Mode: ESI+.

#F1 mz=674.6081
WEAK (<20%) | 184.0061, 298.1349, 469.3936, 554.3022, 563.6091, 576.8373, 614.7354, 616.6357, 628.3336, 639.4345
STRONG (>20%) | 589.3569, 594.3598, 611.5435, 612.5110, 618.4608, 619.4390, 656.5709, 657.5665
Tentative composition C43H80NO4+. Some main peaks are unassigned, so the spectrum may be mixed. Retention time: 38.3 min.

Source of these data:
Sample origin: Homo sapiens
Instrument: LTQ Orbitrap Velos
Treatment: icMERS-CoV infection
Material: primary human airway epithelial cells
Method: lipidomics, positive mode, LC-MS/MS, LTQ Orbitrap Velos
Extract: MPLEx chloroform/methanol, lipid phase
Time: 36 h
Data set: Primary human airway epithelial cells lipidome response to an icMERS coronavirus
